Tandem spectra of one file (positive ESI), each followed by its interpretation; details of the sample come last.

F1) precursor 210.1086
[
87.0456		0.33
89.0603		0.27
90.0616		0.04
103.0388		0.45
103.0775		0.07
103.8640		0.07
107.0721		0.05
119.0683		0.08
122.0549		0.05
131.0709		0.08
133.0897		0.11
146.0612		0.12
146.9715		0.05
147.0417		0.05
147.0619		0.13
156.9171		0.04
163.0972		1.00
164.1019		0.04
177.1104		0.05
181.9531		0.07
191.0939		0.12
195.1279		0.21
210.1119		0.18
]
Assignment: Small ions: 103.0388 C4H7O3+. RT = 0.9 min

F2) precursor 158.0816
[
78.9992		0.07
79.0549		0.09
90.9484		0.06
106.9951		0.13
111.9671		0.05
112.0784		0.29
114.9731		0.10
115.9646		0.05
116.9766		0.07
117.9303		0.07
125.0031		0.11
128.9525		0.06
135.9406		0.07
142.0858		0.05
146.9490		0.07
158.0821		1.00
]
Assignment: Composition C7H12NO3+; not identified further. RT = 0.7 min

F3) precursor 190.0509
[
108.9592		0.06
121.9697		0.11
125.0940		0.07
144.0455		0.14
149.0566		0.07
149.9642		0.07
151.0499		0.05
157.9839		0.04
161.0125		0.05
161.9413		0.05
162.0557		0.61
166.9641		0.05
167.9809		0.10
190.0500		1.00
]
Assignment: Ion C10H8NO3+, likely [M+H]+ of C10H7NO3; structure open. A better scan would help confirm this. RT = 1.9 min.
Peak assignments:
  190.0500 C10H8NO3+ precursor
  162.0557 C9H8NO2+ loss of CO
  144.0455 C9H6NO+ loss of CH2O2
Ranked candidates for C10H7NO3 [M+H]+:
  Kynurenic acid, O=C(O)c1cc(=O)c2ccccc2[nH]1, p=0.23
  8-hydroxy-2-quinolinecarboxylic acid, O=C(O)c1ccc2cccc(O)c2n1, p=0.06
  other, p=0.71

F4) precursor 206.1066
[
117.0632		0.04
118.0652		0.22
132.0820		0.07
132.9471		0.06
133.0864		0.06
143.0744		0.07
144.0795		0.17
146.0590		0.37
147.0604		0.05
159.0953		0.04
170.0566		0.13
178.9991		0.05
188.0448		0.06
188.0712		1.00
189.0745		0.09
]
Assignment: Small ions: 132.0820 C9H10N+. RT = 1.6 min

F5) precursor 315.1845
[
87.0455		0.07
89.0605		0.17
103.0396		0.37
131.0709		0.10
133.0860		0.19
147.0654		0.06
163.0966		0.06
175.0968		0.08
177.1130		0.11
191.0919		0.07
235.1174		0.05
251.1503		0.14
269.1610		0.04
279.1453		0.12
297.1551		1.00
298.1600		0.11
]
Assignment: Likely magnesium adduct ion: MgC15H31O3S+. RT = 2.2 min

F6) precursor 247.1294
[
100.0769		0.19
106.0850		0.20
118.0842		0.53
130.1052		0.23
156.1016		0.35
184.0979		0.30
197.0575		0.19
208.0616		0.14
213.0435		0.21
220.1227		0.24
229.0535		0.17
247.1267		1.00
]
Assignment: Composition C10H19N2O5+; not identified further. A better scan would help confirm this. RT = 0.6 min

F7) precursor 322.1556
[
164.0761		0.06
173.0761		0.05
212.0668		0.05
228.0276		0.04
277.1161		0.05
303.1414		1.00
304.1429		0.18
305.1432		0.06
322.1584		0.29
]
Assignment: Ion formula probably C19H20N3O2+. A better scan would help confirm this. RT = 2.0 min

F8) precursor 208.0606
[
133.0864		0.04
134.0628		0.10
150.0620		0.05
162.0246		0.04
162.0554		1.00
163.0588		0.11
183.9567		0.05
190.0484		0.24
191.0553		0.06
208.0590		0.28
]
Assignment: Ion C10H10NO4+, likely [M+H]+ of C10H9NO4; structure open. A better scan would help confirm this. RT = 2.0 min.
Peak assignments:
  208.0590 C10H10NO4+ precursor
  162.0554 C9H8NO2+ loss of CH2O2

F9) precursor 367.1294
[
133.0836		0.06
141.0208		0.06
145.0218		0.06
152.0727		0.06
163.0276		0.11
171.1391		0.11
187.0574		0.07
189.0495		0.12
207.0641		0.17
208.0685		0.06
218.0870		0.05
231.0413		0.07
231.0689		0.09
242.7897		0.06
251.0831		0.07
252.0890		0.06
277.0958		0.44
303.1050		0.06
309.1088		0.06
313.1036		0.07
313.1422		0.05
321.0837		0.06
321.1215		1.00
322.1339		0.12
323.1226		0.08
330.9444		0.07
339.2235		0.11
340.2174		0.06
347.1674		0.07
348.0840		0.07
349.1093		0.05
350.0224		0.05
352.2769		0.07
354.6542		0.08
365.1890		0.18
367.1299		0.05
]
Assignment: Ion formula probably C20H19N2O5+. A better scan would help confirm this. RT = 2.1 min

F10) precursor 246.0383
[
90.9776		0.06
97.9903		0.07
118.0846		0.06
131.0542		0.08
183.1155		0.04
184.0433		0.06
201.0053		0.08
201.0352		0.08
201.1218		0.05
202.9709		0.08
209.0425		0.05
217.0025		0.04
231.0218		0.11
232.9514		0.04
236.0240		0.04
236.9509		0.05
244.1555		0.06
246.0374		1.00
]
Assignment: Ion formula probably C10H9NNaO5+. This ion alone may not settle the call. RT = 0.6 min

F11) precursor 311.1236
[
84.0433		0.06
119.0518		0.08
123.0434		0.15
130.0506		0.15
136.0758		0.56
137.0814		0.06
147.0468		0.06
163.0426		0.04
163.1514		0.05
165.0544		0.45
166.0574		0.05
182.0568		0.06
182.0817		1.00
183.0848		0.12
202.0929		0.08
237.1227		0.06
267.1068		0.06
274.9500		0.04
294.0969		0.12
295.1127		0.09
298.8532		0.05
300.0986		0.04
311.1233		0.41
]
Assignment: Tentatively Glutamyltyrosine, NC(CCC(=O)NC(Cc1ccc(O)cc1)C(=O)O)C(=O)O (C14H18N2O6, [M+H]+). Class: Carboxylic acids and derivatives. RT = 0.8 min.
Peak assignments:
  311.1233 C14H19N2O6+ precursor
  294.0969 C14H16NO6+ loss of NH3
  182.0817 C9H12NO3+
  165.0544 C9H9O3+
  136.0758 C8H10NO+
  130.0506 C5H8NO3+
Ranked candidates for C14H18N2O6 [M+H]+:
  Glutamyltyrosine, NC(CCC(=O)NC(Cc1ccc(O)cc1)C(=O)O)C(=O)O, p=0.55
  other, p=0.45

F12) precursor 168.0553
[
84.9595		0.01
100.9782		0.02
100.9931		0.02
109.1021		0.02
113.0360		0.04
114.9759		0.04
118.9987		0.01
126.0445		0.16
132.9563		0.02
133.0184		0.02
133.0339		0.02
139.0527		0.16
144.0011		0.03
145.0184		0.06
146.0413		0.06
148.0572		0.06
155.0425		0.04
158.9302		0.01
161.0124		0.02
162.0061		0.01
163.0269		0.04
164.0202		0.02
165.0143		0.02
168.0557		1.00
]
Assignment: Mass differences fit H2O + NH3 to 133.0184, C2H2O to 126.0445. RT = 2.2 min

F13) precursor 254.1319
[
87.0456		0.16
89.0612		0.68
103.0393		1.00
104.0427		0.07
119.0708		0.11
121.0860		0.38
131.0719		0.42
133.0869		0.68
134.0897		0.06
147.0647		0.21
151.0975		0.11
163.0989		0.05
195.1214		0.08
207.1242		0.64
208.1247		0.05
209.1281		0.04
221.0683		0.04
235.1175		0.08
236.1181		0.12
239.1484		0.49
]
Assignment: Unassigned. RT = 1.8 min

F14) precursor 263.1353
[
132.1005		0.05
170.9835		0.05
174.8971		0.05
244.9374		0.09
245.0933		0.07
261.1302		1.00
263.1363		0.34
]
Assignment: Ion formula probably C12H20N2NaO3+. This ion alone may not settle the call. RT = 1.8 min

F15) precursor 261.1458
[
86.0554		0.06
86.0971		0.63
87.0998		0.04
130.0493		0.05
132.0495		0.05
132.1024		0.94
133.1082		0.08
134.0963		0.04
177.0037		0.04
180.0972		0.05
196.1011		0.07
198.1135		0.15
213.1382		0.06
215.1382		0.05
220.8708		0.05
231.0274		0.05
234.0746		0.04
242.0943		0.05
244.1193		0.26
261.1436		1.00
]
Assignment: Ion C11H21N2O5+, likely [M+H]+ of C11H20N2O5; structure open. Class: Carboxylic acids and derivatives. A better scan would help confirm this. RT = 1.7 min.
Peak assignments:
  261.1436 C11H21N2O5+ precursor
  244.1193 C11H18NO5+ loss of NH3
  198.1135 C10H16NO3+ loss of CH5NO2
  134.0963 C9H12N+
  132.1024 C6H14NO2+
  86.0971 C5H12N+
Ranked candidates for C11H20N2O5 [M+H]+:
  gamma-Glutamylleucine, CC(C)CC(NC(=O)CCC(N)C(=O)O)C(=O)O, p=0.31
  gamma-Glu-Ile, CCC(C)C(NC(=O)CCC(N)C(=O)O)C(=O)O, p=0.21
  2-[[(4S)-4-amino-4-carboxybutanoyl]amino]hexanoic acid, CCCCC(NC(=O)CCC(N)C(=O)O)C(=O)O, p=0.03
  other, p=0.45

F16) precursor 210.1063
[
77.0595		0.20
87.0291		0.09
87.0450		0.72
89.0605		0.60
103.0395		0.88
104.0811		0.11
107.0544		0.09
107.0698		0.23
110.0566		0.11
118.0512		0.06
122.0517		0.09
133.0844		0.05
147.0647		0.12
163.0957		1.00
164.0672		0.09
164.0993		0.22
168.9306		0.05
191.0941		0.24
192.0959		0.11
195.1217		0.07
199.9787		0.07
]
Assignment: Small ions: 107.0698 C4H11O3+, 77.0595 C3H9O2+. RT = 0.9 min

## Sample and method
Sample origin: Homo sapiens
Acquired on: maXis
Study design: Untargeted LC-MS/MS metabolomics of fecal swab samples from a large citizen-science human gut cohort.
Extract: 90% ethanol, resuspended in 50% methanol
Clinical group: unhealthy (not otherwise specified)
Material: feces
Data set: AmericanGut3K dataset
Accession: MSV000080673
